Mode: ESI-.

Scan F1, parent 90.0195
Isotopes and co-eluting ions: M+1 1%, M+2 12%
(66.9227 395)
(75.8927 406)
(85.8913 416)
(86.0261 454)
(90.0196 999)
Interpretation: Reads as inorganic or metal-containing ion. Retention 27.5 min.

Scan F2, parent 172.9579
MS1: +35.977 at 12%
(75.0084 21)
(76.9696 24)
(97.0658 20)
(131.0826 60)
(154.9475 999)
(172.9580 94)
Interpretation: Reads as inorganic or metal-containing ion. Retention 25.1 min.

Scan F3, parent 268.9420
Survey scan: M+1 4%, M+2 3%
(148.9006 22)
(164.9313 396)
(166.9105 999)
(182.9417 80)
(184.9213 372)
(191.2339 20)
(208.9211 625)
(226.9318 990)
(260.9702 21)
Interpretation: Reads as inorganic or metal-containing ion. Retention 30.6 min.

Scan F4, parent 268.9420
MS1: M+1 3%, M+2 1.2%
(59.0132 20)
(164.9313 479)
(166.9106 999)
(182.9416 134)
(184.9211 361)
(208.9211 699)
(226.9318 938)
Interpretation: Reads as inorganic or metal-containing ion. Retention 31.5 min.

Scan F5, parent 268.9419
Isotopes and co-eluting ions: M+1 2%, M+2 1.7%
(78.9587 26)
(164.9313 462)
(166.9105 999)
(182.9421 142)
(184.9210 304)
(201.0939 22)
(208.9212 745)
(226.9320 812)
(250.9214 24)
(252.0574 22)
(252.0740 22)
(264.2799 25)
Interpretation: Reads as inorganic or metal-containing ion. Retention 25.2 min.

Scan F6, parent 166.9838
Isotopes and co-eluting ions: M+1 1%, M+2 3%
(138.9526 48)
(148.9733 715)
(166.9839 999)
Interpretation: Likely iron adduct ion: FeC3H11O2S-. A better scan would help confirm this. Retention 32.2 min.

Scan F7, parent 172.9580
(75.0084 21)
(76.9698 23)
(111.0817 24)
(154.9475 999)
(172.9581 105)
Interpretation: Reads as inorganic or metal-containing ion. Retention 32.7 min.

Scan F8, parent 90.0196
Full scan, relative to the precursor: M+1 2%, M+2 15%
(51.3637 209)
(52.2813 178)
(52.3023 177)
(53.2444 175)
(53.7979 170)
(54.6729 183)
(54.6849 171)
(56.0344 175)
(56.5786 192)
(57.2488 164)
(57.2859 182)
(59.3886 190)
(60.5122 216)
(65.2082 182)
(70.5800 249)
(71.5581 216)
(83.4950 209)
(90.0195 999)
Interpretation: Ion formula probably C2H4NO3-. A better scan would help confirm this. Some main peaks are unassigned, so the spectrum may be mixed. Retention 25.4 min.

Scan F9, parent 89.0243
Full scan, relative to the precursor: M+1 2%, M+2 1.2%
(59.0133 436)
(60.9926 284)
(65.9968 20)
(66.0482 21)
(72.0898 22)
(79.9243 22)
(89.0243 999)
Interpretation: Ion C3H5O3-, likely [M-H]- of C3H6O3; structure open. A better scan would help confirm this. Retention 24.7 min.
Peak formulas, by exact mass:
- 89.0243 C3H5O3- (precursor)
- 60.9926 CHO3- loss of C2H4
- 59.0133 C2H3O2- loss of CH2O
Possible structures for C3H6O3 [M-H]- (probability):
- 0.44 3-hydroxypropionic acid, O=C(O)CCO
- 0.12 Dihydroxyacetone, O=C(CO)CO
- 0.03 oxetane-2,2-diol, OC1(O)CCO1
- 0.41 not listed

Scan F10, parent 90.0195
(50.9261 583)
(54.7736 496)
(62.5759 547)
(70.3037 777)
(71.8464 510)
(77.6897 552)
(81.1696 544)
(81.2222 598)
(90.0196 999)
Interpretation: Ion formula probably C2H4NO3-. A better scan would help confirm this. Some main peaks are unassigned, so the spectrum may be mixed. Retention 27.7 min.

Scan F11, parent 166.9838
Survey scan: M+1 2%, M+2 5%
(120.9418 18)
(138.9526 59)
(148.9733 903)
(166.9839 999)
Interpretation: Likely iron adduct ion: FeC3H11O2S-. Retention 26.1 min.

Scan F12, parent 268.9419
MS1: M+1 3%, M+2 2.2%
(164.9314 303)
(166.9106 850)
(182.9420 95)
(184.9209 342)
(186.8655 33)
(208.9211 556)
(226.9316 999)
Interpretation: Reads as inorganic or metal-containing ion. Retention 24.4 min.

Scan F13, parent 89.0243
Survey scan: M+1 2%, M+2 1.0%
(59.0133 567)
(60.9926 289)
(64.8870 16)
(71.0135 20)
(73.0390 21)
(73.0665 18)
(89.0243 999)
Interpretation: Ion C3H5O3-, likely [M-H]- of C3H6O3; structure open. Retention 26.8 min.
Peak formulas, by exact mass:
- 89.0243 C3H5O3- (precursor)
- 60.9926 CHO3- loss of C2H4
- 59.0133 C2H3O2- loss of CH2O
Possible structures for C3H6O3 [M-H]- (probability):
- 0.49 3-hydroxypropionic acid, O=C(O)CCO
- 0.14 Dihydroxyacetone, O=C(CO)CO
- 0.03 oxetane-2,2-diol, OC1(O)CCO1
- 0.34 not listed

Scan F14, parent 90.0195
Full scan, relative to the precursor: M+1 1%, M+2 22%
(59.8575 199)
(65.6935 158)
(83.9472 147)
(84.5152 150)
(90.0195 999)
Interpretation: Ion formula probably C2H4NO3-. A better scan would help confirm this. Retention 24.1 min.

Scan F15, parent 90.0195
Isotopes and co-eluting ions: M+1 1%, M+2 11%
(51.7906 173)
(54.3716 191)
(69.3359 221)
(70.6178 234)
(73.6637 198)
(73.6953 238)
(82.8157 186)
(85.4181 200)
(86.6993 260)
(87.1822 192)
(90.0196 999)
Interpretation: Ion formula C2H4NO3-; adduct and structure open. A better scan would help confirm this. Some main peaks are unassigned, so the spectrum may be mixed. Retention 25.9 min.

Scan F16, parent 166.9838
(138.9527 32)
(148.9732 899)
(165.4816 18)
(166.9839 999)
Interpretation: Likely iron adduct ion: FeC3H11O2S-. A better scan would help confirm this. Retention 31.7 min.

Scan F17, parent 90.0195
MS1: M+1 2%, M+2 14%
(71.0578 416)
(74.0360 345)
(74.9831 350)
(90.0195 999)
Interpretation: Ion formula probably C2H4NO3-. A better scan would help confirm this. Some main peaks are unassigned, so the spectrum may be mixed. Retention 24.4 min.

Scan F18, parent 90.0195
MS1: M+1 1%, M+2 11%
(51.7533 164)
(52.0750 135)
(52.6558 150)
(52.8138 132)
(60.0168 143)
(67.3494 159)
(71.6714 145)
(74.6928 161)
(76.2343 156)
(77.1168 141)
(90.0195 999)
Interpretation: Ion formula probably C2H4NO3-. A better scan would help confirm this. Some main peaks are unassigned, so the spectrum may be mixed. Retention 24.7 min.

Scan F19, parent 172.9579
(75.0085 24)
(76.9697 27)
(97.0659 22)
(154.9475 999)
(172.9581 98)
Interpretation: Reads as inorganic or metal-containing ion. Retention 35.2 min.

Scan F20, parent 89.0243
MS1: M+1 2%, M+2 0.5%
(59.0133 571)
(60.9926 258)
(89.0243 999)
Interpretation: Ion C3H5O3-, likely [M-H]- of C3H6O3; structure open. Retention 29.0 min.
Peak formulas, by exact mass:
- 89.0243 C3H5O3- (precursor)
- 60.9926 CHO3- loss of C2H4
- 59.0133 C2H3O2- loss of CH2O
Possible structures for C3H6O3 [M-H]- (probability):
- 0.49 3-hydroxypropionic acid, O=C(O)CCO
- 0.14 Dihydroxyacetone, O=C(CO)CO
- 0.03 oxetane-2,2-diol, OC1(O)CCO1
- 0.34 not listed

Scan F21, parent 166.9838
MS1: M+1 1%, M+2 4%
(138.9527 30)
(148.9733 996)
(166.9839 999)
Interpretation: Likely iron adduct ion: FeC3H11O2S-. A better scan would help confirm this. Retention 30.0 min.

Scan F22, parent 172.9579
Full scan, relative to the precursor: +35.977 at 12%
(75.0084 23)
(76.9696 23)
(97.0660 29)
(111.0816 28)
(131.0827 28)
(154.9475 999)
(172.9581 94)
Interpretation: Reads as inorganic or metal-containing ion. Retention 26.1 min.

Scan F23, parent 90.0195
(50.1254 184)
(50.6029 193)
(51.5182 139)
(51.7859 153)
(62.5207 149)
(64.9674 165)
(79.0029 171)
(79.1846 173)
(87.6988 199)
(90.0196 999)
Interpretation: Ion formula probably C2H4NO3-. A better scan would help confirm this. Some main peaks are unassigned, so the spectrum may be mixed. Retention 24.3 min.

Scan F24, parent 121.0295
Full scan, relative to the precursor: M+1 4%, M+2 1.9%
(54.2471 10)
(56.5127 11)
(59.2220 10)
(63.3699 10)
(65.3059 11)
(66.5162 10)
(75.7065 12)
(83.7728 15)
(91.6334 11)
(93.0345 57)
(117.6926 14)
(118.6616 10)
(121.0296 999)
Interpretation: Ion formula C7H5O2-; adduct and structure open. A better scan would help confirm this. Retention 26.1 min.

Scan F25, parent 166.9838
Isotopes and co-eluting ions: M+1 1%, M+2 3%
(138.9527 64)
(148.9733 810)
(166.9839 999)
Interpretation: Likely iron adduct ion: FeC3H11O2S-. A better scan would help confirm this. Retention 31.2 min.

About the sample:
Source: Mus musculus
Mass spectrometer: Thermo Exactive Plus Orbitrap
Study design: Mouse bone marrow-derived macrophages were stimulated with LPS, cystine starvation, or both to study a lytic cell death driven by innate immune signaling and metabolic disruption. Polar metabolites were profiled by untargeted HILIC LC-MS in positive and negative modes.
Sample: material: bone marrow-derived macrophages; genotype: wild type; method: HILIC, negative mode; treatment: medium control (no LPS, complete medium); time: 9 h
Project: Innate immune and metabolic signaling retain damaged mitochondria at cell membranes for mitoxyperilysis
